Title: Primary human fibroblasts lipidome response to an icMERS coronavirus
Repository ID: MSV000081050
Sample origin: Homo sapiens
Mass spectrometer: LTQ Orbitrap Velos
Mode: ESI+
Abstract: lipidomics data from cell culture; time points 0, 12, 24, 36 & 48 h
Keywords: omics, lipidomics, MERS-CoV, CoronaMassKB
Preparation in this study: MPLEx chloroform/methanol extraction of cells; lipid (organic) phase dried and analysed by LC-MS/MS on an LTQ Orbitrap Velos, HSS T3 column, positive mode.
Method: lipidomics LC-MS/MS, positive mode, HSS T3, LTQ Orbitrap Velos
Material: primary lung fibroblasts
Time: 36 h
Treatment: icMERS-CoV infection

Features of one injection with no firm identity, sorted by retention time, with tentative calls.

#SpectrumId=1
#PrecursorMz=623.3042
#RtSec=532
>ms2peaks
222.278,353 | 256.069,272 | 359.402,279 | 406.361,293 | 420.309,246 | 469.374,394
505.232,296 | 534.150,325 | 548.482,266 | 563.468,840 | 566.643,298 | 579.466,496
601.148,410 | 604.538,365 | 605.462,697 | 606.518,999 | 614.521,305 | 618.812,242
Tentative composition C30H48NaO12+.

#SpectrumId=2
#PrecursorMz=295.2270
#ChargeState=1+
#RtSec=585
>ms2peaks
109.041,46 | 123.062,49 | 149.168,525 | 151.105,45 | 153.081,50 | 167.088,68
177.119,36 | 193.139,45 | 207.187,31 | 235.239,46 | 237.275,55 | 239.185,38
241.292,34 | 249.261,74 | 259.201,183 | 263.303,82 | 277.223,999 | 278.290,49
Ion formula C18H31O3+; adduct and structure open. This scan alone may not settle the call. Much of the strong signal is not assigned to this ion.

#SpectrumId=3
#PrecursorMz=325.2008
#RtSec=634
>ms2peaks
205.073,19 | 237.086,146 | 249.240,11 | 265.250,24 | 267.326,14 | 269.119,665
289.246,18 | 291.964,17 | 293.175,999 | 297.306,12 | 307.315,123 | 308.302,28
Neutral losses: CH4O to 293.175. Likely formula C18H28O5 ([M+H]+, ion C18H29O5+). This scan alone may not settle the call.

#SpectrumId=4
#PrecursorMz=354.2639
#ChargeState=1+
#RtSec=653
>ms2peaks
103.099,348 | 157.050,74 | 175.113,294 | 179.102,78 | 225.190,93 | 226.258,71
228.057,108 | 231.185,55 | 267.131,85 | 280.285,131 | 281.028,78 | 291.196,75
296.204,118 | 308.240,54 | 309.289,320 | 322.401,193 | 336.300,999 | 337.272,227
Fragment formulas: 291.196 C18H27O3+, 157.050 C7H9O4+. Tentative composition C20H36NO4+. Much of the strong signal is not assigned to this ion.

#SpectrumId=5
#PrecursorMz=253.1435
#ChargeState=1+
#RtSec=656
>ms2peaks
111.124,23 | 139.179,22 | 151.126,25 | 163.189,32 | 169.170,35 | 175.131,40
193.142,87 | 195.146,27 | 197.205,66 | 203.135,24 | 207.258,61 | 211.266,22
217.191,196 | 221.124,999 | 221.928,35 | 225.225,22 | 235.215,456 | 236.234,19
Ion formula C14H21O4+; adduct and structure open. This scan alone may not settle the call. Much of the strong signal is not assigned to this ion.

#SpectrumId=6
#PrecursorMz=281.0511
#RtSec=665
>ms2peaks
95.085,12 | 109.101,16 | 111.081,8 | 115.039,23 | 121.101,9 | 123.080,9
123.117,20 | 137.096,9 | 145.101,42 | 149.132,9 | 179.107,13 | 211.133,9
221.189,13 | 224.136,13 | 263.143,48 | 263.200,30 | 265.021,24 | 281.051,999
Small ions: 115.039 C5H7O3+.

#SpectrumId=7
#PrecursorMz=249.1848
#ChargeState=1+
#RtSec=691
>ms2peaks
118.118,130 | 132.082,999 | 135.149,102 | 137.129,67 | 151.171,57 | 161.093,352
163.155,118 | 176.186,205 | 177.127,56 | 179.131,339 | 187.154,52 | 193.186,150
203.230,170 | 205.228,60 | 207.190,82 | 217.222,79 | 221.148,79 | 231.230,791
Tentative composition C16H25O2+. Another ion of the same compound would help confirm this. Much of the strong signal is not assigned to this ion.

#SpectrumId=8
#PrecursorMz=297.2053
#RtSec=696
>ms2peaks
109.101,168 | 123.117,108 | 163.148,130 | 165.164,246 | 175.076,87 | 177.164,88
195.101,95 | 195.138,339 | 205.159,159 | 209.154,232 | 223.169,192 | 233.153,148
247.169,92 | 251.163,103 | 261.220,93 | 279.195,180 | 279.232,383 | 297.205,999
Neutral losses: H2O to 279.195, C2H6O to 251.163, C5H8O4 to 165.164. Small ions: 165.164 C12H21+, 163.148 C12H19+, 123.117 C9H15+, 109.101 C8H13+.

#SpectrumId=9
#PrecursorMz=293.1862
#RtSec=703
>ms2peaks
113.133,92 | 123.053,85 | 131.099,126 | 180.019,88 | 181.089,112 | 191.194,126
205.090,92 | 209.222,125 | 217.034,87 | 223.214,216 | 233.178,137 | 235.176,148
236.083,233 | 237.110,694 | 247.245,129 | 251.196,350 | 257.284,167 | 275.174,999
Neutral losses: H2O to 275.174. Main product ions: 275.174 C16H23N2O2+, 113.133 C8H17+. Likely formula C16H24N2O3 ([M+H]+, ion C16H25N2O3+). Much of the strong signal is not assigned to this ion.

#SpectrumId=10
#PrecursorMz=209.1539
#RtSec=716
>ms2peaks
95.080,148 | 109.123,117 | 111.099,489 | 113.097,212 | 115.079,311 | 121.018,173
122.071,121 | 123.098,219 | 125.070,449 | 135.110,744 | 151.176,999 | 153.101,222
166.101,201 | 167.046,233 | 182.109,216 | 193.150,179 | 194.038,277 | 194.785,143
Small ions: 113.097 C7H13O+.

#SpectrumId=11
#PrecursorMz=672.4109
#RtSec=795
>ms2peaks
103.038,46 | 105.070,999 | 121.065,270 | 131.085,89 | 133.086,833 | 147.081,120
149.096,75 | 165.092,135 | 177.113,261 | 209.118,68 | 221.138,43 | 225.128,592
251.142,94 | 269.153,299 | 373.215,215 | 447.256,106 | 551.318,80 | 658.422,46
Likely formula C38H54O9 ([M+NH4]+, ion C38H58NO9+).
Ranked candidates for C38H54O9 [M+NH4]+: CC(OCCOCCOCCOCCOCCOCCOCCOCCOc1ccc(C(C)c2ccccc2)cc1)c1ccccc1 (in silico) (0.15) | something else (0.85)

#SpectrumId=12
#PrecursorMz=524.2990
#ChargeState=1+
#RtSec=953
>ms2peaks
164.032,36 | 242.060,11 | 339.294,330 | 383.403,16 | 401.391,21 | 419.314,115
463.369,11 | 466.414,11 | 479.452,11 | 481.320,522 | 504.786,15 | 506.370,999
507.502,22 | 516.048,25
Ion formula C24H47NO9P+; adduct and structure open. This scan alone may not settle the call. Much of the strong signal is not assigned to this ion.

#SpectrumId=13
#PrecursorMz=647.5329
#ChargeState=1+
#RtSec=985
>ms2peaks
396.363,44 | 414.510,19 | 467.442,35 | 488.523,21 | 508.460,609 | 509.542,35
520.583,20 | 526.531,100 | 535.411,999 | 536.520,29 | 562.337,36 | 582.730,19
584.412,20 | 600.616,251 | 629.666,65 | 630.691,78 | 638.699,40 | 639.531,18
Likely inorganic or metal-containing ion. This scan alone may not settle the call.

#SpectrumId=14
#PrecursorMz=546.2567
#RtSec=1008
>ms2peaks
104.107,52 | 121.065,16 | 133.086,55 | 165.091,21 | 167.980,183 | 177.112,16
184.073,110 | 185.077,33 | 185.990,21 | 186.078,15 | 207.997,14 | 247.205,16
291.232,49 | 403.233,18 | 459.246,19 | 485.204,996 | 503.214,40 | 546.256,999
Small ions: 133.086 C6H13O3+, 104.107 C5H14NO+.

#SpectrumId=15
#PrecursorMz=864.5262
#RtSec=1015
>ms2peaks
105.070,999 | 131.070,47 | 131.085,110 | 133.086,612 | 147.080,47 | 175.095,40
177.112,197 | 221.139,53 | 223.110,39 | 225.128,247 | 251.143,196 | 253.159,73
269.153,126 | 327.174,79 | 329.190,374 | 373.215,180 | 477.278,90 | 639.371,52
Small ions: 133.086 C6H13O3+, 131.085 C10H11+, 105.070 C8H9+.

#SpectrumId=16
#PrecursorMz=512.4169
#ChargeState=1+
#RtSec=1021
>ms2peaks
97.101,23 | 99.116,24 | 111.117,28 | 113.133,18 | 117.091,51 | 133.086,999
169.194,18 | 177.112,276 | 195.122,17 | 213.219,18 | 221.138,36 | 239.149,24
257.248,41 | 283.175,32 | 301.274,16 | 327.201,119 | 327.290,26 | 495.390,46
Peaks explained: 327.201 C14H31O8+, 177.112 C8H17O4+, 133.086 C6H13O3+, 117.091 C6H13O2+. Likely formula C26H54O8 ([M+NH4]+, ion C26H58NO8+). Class: Organooxygen compounds.
Ranked candidates for C26H54O8 [M+NH4]+: Dodecylheptaglycol, CCCCCCCCCCCCOCCOCCOCCOCCOCCOCCOCCO (0.55) | something else (0.45)

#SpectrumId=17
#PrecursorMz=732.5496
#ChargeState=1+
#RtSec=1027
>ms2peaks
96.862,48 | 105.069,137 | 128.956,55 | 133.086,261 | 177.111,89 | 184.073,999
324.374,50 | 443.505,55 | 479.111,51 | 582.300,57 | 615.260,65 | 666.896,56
Small ions: 133.086 C6H13O3+, 105.069 C8H9+.

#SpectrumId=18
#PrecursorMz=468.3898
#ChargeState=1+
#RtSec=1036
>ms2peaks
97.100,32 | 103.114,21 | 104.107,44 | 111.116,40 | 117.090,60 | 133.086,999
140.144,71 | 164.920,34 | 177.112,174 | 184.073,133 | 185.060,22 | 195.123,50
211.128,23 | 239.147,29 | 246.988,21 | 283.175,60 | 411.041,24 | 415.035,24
Fragment formulas: 283.175 C12H27O7+, 117.090 C6H13O2+. [M+NH4]+ of C24H50O7; a weak lead is Hexaethylene glycol monododecyl ether, CCCCCCCCCCCCOCCOCCOCCOCCOCCOCCO or something close to it. Class: Organooxygen compounds.
Ranked candidates for C24H50O7 [M+NH4]+: Hexaethylene glycol monododecyl ether, CCCCCCCCCCCCOCCOCCOCCOCCOCCOCCO (0.32) | something else (0.68)

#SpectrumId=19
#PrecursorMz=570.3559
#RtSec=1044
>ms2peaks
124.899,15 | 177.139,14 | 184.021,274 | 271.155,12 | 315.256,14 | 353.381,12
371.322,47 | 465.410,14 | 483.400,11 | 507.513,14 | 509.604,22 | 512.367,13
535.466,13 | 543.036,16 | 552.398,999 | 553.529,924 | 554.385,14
Ion formula C30H53NO7P+; adduct and structure open. This scan alone may not settle the call. Much of the strong signal is not assigned to this ion.

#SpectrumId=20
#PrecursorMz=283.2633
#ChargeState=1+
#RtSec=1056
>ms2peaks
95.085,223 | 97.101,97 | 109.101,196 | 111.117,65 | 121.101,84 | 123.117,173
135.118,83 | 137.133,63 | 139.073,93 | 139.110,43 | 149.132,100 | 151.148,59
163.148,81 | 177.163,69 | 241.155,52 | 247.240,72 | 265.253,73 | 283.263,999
Neutral losses: H2O to 265.253. Assigned ions: 123.117 C9H15+, 109.101 C8H13+, 95.085 C7H11+. Likely formula C18H34O2 ([M+H]+, ion C18H35O2+).

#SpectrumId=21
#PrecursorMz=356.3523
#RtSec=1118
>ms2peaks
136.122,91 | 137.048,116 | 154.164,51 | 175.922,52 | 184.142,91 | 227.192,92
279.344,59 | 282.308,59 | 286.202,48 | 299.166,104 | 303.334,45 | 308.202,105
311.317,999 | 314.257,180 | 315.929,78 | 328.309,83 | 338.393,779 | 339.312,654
Ion formula C22H46NO2+; adduct and structure open.

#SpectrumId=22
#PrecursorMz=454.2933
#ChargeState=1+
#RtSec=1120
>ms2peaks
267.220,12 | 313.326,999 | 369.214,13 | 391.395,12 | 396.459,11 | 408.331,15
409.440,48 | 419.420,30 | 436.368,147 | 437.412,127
Tentative composition C21H45NO7P+. Much of the strong signal is not assigned to this ion.

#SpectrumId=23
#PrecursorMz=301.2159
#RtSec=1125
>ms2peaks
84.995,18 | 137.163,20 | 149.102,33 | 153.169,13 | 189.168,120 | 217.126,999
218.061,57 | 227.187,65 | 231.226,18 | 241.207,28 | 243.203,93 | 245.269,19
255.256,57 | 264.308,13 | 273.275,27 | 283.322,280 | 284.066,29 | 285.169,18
Ion formula C20H29O2+; adduct and structure open. This scan alone may not settle the call. Much of the strong signal is not assigned to this ion.

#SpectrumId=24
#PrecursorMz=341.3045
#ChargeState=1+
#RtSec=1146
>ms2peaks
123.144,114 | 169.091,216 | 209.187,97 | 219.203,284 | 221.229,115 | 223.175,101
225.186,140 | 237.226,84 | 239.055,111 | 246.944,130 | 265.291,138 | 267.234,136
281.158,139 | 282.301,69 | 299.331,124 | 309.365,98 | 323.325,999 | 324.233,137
Tentative composition C21H41O3+. This scan alone may not settle the call. Much of the strong signal is not assigned to this ion.

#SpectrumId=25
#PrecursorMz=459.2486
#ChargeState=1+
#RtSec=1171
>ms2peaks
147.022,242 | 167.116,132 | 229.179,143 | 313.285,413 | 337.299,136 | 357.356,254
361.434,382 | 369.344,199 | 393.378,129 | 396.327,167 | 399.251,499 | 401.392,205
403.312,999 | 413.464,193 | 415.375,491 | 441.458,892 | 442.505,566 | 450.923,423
Tentative composition C21H41NaO7P+. This scan alone may not settle the call. Much of the strong signal is not assigned to this ion.
